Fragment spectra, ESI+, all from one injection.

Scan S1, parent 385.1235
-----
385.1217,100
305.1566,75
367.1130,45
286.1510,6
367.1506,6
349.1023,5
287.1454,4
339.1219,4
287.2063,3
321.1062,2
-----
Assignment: Tentatively hexaethylene glycol monophosphate, O=P(O)(O)OCCOCCOCCOCCOCCOCCO (C12H27O10P, [M+Na]+). It comes off at 1.9 min.
Annotated peaks: m/z 385.1217 precursor | m/z 367.1130 C12H25NaO9P+ loss of H2O | m/z 305.1566 C12H26NaO7+ loss of HPO3 | m/z 287.1454 C12H24NaO6+ loss of H3PO4
Candidates for C12H27O10P [M+Na]+, with the chance of each: 60% hexaethylene glycol monophosphate, O=P(O)(O)OCCOCCOCCOCCOCCOCCO | 40% not listed

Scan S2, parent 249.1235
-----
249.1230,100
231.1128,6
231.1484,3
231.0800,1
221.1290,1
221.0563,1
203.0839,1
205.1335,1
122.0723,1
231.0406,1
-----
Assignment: C13H17N2O3+; most likely C13H16N2O3 as [M+H]+. No structure assigned. It comes off at 2.0 min.
Annotated peaks: m/z 249.1230 precursor | m/z 231.1128 C13H15N2O2+ loss of H2O | m/z 205.1335 C12H17N2O+ loss of CO2 | m/z 122.0723 C8H10O+•

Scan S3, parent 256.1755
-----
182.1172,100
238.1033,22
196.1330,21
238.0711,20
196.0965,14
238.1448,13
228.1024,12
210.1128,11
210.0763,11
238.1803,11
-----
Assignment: The ion is C10H26NO6+. Another ion of the same compound would help confirm this. It comes off at 2.1 min.

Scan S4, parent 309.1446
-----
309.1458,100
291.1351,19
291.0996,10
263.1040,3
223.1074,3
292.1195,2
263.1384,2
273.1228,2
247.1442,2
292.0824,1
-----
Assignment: Losses from the precursor: 2 H2O to 273.1228, CH2O2 to 263.1384. It comes off at 2.0 min.

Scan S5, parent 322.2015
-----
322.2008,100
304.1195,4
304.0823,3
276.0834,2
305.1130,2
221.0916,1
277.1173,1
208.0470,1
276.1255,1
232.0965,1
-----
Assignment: Ion formula probably C18H28NO4+. A better scan would help confirm this. It comes off at 2.0 min.

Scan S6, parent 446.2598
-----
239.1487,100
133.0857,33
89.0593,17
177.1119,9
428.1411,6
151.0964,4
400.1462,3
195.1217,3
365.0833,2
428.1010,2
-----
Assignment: By mass alone: 133.0857 C6H13O3+, 89.0593 C4H9O2+. Commonly read as 133.0857 (polyethylene glycol unit), 89.0593 (polyethylene glycol unit), though other structures fit. Tentative formulas, best first: C18H40NO11+, score 0.44. It comes off at 2.0 min.

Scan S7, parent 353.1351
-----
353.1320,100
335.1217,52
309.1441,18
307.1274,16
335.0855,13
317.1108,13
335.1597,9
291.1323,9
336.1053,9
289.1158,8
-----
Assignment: Ion formula probably C16H21N2O7+. The call may need more than this one scan. It comes off at 2.0 min.

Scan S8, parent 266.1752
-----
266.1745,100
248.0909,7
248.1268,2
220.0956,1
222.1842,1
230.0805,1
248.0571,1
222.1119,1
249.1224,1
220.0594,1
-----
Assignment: Ion formula probably C15H24NO3+. A better scan would help confirm this. It comes off at 1.9 min.

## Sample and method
Source given for the study: environmental samples
Mass spectrometer: LTQ Orbitrap Elite
Study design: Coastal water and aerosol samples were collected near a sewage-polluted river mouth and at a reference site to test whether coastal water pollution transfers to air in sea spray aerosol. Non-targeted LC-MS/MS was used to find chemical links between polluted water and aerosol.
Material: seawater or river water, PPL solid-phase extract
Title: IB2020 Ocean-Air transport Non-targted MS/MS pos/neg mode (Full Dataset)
